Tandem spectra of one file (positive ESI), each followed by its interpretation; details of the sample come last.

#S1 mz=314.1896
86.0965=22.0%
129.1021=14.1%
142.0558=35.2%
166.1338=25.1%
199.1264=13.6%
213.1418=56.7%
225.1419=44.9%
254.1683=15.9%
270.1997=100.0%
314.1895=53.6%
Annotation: Mass differences fit CO2 to 270.1997, C2H4O2 to 254.1683. Low-mass fragments fit 86.0965 C5H12N+. Candidate ion formulas, none certain: C15H28N3O2S+ (100% of fragment height). Retention time: 124 s.

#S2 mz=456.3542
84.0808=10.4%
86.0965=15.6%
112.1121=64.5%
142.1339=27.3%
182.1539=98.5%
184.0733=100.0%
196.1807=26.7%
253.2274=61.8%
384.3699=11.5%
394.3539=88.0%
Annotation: Low-mass fragments fit 112.1121 C7H14N+, 86.0965 C5H12N+, 84.0808 C5H10N+. Retention time: 129 s.

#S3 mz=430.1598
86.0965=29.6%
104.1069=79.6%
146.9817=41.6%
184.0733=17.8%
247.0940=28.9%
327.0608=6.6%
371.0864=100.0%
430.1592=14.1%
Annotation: Mass differences fit C3H9N to 371.0864. Low-mass fragments fit 104.1069 C5H14NO+, 86.0965 C5H12N+. Retention time: 128 s.

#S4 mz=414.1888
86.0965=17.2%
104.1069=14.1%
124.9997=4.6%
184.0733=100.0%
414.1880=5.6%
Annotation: Tentatively the lipid LPC 8:1;O2 (C16H32NO9P, [M+H]+). Confidence 0.80. Retention time: 127 s.
Peaks:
  m/z 414.1880 precursor
  m/z 124.9997 C2H6O4P+
  m/z 104.1069 C5H14NO+
  m/z 86.0965 C5H12N+

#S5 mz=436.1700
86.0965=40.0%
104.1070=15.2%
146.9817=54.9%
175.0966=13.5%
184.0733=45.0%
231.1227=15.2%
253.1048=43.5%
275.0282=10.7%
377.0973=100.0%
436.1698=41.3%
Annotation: Tentatively the lipid LPC 8:1;O2 (C16H32NO9P, [M+Na]+). Confidence 0.65. Retention time: 124 s.
Peaks:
  m/z 436.1698 precursor
  m/z 377.0973 C13H23NaO9P+
  m/z 275.0282 C8H13NaO7P+
  m/z 253.1048 C11H18NaO5+
  m/z 231.1227 C11H19O5+
  m/z 175.0966 C8H15O4+
  m/z 146.9817 C2H5NaO4P+
  m/z 104.1070 C5H14NO+
  m/z 86.0965 C5H12N+

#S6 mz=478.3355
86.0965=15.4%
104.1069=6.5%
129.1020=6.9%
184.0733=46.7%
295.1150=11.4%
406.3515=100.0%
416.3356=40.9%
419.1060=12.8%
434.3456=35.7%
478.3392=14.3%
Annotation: Mass differences fit CO2 to 434.3456. Low-mass fragments fit 104.1069 C5H14NO+, 86.0965 C5H12N+. Retention time: 126 s.

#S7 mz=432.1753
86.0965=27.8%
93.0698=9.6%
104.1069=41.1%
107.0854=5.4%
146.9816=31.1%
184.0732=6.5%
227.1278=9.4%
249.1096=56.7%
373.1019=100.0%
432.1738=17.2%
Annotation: Tentatively the lipid LPC 9:2;O (C17H32NO8P, [M+Na]+). Confidence 0.62. Retention time: 128 s.
Peaks:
  m/z 432.1738 precursor
  m/z 373.1019 C14H23NaO8P+
  m/z 249.1096 C12H18NaO4+
  m/z 227.1278 C12H19O4+
  m/z 146.9816 C2H5NaO4P+
  m/z 107.0854 C8H11+
  m/z 104.1069 C5H14NO+
  m/z 93.0698 C7H9+
  m/z 86.0965 C5H12N+

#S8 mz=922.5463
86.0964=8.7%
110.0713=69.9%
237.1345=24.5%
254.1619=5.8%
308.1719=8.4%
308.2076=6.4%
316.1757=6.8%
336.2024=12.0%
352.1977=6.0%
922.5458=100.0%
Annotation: Low-mass fragments fit 86.0964 C5H12N+. Retention time: 128 s.

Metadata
Organism: Tunicata
Acquired on: 6545 Q-TOF LC/MS
Preparation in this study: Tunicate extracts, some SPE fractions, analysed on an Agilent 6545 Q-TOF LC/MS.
Method: Agilent 6545 Q-TOF LC/MS
Material: tunicate
Dataset: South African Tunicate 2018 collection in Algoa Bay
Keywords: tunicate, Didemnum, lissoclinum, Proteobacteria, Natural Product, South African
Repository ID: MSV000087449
